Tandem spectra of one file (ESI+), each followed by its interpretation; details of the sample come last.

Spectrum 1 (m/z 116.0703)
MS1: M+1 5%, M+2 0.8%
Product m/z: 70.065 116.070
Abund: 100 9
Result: Likely Proline, O=C(O)C1CCCN1 (C5H9NO2, [M+H]+). This scan alone may not settle the call. (p = 0.76). RT = 9.3 min CE 35.
Chance of each structure for C5H9NO2 [M+H]+: Proline, O=C(O)C1CCCN1: 0.76; something else: 0.24
Peak formulas, by exact mass: 116.070 = C5H10NO2+ (precursor); 70.065 = C4H8N+ pyrrolinium (proline/pyrrolidine immonium)

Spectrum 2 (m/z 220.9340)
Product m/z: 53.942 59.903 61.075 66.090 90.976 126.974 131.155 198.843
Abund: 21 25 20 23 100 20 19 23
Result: Reads as inorganic or metal-containing ion. (p = 0.65). RT = 9.3 min CE 35.

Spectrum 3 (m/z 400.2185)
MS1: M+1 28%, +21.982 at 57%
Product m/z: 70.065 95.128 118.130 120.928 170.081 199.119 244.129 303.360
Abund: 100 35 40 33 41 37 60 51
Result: Ion C17H30N5O6+, likely [M+H]+ of C17H29N5O6; structure open. Class: Polypeptides. This scan alone may not settle the call. (p = 0.92). RT = 9.3 min CE 35.
Chance of each structure for C17H29N5O6 [M+H]+: CC(NC(=O)C1CCCN1C(=O)CNC(=O)C(N)C(C)C)C(=O)NCC(=O)O (in silico): 0.18; something else: 0.82
Peak formulas, by exact mass: 244.129 = C10H18N3O4+; 170.081 = C8H12NO3+; 70.065 = C4H8N+

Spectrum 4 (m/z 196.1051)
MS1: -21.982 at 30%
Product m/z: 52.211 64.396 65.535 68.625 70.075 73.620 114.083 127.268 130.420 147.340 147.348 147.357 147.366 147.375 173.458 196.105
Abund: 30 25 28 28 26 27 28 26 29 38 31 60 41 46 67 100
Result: Ion formula C7H15N3NaO2+; adduct and structure open. Another ion of the same compound would help confirm this. Much of the strong signal is not assigned to this ion. RT = 9.3 min CE 35.

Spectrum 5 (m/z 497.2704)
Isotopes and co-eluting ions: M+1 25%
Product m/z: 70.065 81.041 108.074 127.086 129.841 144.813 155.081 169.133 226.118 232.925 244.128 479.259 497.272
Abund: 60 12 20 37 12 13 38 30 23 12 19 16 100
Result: Ion C22H37N6O7+, likely [M+H]+ of C22H36N6O7; structure open. Class: Polypeptides. This scan alone may not settle the call. (p = 0.74). RT = 9.3 min CE 35.
Peak formulas, by exact mass: 497.272 = C22H37N6O7+ (precursor); 479.259 = C22H35N6O6+; 244.128 = C10H18N3O4+; 226.118 = C10H16N3O3+; 169.133 = C9H17N2O+; 155.081 = C7H11N2O2+; 127.086 = C6H11N2O+; 70.065 = C4H8N+

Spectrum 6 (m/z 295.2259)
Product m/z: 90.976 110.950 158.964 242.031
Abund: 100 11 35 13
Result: Ion formula probably C18H31O3+. This scan alone may not settle the call. Much of the strong signal is not assigned to this ion. The spectrum may be mixed. RT = 9.3 min CE 35.

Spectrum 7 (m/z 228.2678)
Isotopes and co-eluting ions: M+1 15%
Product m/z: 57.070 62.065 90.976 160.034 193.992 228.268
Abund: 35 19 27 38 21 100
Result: Ion formula C15H34N+; adduct and structure open. RT = 9.3 min CE 35.

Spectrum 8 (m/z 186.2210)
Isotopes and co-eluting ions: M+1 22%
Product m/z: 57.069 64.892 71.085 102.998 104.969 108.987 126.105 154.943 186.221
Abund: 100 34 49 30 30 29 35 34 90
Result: Ion formula C12H28N+; adduct and structure open. RT = 9.4 min CE 35.

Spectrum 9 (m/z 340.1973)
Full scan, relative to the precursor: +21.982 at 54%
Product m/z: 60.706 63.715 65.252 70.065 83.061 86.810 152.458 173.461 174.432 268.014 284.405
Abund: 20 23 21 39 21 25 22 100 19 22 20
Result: Ion formula C15H26N5O4+; adduct and structure open. This scan alone may not settle the call. Much of the strong signal is not assigned to this ion. RT = 9.4 min CE 35.

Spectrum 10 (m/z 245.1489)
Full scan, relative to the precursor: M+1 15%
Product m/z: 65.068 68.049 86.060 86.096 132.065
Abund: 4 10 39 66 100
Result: [M+H]+ of C11H20N2O4; probably CC(C)CC(N)C(=O)N1CC(O)CC1C(=O)O or a near isomer. (p = 0.70). RT = 9.4 min CE 35.
Chance of each structure for C11H20N2O4 [M+H]+: CC(C)CC(N)C(=O)N1CC(O)CC1C(=O)O: 0.70; isoleucyl-hydroxyproline, CCC(C)C(N)C(=O)N1CC(O)CC1C(=O)O: 0.13; something else: 0.17
Peak formulas, by exact mass: 132.065 = C5H10NO3+; 86.096 = C5H12N+; 86.060 = C4H8NO+; 68.049 = C4H6N+

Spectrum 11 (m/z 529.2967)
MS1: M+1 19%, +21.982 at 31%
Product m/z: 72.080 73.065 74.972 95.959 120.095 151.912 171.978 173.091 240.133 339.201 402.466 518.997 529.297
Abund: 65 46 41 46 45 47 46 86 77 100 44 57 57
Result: Ion C23H41N6O8+, likely [M+H]+ of C23H40N6O8; structure open. This scan alone may not settle the call. (p = 0.78). RT = 9.4 min CE 35.
Peak formulas, by exact mass: 529.297 = C23H41N6O8+ (precursor); 339.201 = C16H27N4O4+; 240.133 = C11H18N3O3+; 173.091 = C7H13N2O3+; 73.065 = C4H9O+; 72.080 = C4H10N+

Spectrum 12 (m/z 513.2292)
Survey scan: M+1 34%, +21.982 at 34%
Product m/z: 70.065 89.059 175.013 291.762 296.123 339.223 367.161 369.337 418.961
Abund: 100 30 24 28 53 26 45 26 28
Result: No formula scored well. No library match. RT = 9.4 min CE 35.

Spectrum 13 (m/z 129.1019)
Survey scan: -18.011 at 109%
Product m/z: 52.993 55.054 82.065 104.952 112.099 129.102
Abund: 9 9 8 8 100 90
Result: Ion C6H13N2O+, likely [M+H]+ of C6H12N2O; structure open. (p = 0.80). RT = 9.4 min CE 35.
Chance of each structure for C6H12N2O [M+H]+: 1-hydroxy-3,3a,4,5,6,6a-hexahydro-2H-pyrrolo[2,3-c]pyrrole, ON1CCC2CNCC21: 0.15; N-(3,4,5,6-tetrahydro-2H-azepin-7-yl)hydroxylamine, ONC1=NCCCCC1: 0.08; 1-oxido-4-aza-1-azoniabicyclo[3.2.1]octane, [O-][N+]12CCNC(CC1)C2: 0.06; something else: 0.71
Peak formulas, by exact mass: 129.102 = C6H13N2O+ (precursor); 82.065 = C5H8N+; 55.054 = C4H7+

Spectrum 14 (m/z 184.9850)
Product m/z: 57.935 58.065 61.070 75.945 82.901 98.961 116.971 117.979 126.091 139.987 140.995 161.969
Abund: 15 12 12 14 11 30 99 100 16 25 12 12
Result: Reads as inorganic or metal-containing ion. (p = 0.80). RT = 9.4 min CE 35.

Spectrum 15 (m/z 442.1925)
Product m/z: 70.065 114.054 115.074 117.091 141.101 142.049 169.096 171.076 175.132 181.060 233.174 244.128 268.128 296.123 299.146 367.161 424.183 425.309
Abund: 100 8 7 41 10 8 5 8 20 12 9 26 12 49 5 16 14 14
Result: Reads as metal adduct ion. (p = 0.53) The spectrum may be mixed. RT = 9.4 min CE 35.

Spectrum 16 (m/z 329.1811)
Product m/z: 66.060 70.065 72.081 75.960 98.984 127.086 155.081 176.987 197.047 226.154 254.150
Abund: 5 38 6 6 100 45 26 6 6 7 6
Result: Ion C14H25N4O5+, likely [M+H]+ of C14H24N4O5; structure open. Class: Polypeptides. (p = 0.98) The spectrum may be mixed. RT = 9.4 min CE 35.
Chance of each structure for C14H24N4O5 [M+H]+: CC(C)C(NC(=O)C1CCCN1C(=O)CN)C(=O)NCC(=O)O (in silico): 0.19; something else: 0.81
Peak formulas, by exact mass: 226.154 = C11H20N3O2+; 155.081 = C7H11N2O2+; 127.086 = C6H11N2O+; 72.081 = C4H10N+; 70.065 = C4H8N+

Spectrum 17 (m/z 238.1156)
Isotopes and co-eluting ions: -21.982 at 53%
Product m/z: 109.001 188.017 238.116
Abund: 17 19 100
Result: Ion formula C9H17N3NaO3+; adduct and structure open. Another ion of the same compound would help confirm this. RT = 9.4 min CE 35.

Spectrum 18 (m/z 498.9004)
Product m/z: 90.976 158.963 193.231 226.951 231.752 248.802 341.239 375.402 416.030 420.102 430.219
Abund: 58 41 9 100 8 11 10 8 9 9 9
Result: Reads as salt cluster ion (C7H3O10F6Na6+). (p = 0.96). RT = 9.4 min CE 35.

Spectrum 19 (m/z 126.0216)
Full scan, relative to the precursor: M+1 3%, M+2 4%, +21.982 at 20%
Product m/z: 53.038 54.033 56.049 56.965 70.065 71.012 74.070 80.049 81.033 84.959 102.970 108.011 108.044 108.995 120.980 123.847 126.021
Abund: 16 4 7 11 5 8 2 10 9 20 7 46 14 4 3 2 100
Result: Likely Taurine, NCCS(=O)(=O)O (C2H7NO3S, [M+H]+). RT = 9.4 min CE 35.

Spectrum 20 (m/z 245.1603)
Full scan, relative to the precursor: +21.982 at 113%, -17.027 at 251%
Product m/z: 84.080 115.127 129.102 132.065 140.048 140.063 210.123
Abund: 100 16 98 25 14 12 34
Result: Ion formula probably C10H21N4O3+. Class: Carboxylic acids and derivatives. (p = 0.83). RT = 9.4 min CE 35.
Chance of each structure for C10H20N4O3 [M+H]+: NCCCCC(N)C(=O)NC(C=O)CC(N)=O (in silico): 0.07; 2,6-diamino-N-[2-oxo-2-(2-oxoethylamino)ethyl]hexanamide, NCCCCC(N)C(=O)NCC(=O)NCC=O: 0.06; something else: 0.87
Peak formulas, by exact mass: 210.123 = C10H16N3O2+; 132.065 = C5H10NO3+; 129.102 = C6H13N2O+; 84.080 = C5H10N+

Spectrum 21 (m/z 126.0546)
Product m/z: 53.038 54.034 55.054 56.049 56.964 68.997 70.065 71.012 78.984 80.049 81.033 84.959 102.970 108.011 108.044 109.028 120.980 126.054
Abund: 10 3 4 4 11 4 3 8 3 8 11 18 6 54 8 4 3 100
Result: Ion C6H8NO2+, likely [M+H]+ of C6H7NO2; structure open. The spectrum may be mixed. RT = 9.5 min CE 35.

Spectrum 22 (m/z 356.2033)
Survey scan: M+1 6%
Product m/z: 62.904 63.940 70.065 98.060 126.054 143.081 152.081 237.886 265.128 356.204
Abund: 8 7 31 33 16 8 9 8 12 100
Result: No formula scored well. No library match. RT = 9.5 min CE 35.

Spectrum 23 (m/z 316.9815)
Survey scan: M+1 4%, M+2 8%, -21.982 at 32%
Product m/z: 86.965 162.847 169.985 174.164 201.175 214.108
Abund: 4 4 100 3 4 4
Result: Reads as inorganic or metal-containing ion. (p = 0.65). RT = 9.5 min CE 35.

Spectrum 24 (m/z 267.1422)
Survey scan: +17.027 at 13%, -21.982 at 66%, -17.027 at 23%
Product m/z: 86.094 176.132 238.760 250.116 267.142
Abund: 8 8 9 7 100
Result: Ion formula probably C10H20N4NaO3+. Another ion of the same compound would help confirm this. RT = 9.5 min CE 35.

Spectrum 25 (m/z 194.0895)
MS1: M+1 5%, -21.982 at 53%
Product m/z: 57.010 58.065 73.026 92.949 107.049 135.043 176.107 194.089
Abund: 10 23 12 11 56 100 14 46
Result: Ion formula probably C7H13N3NaO2+. RT = 9.5 min CE 35.

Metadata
Organism: Homo sapiens
Acquired on: Obitrap ID-X Tribrid
This injection: time: 2-10 days (fresh, pre-placement); clinical group: deceased body donor; method: HILIC, positive ESI, metabolomics; decomposition stage: Fresh; material: tibial bone
Study: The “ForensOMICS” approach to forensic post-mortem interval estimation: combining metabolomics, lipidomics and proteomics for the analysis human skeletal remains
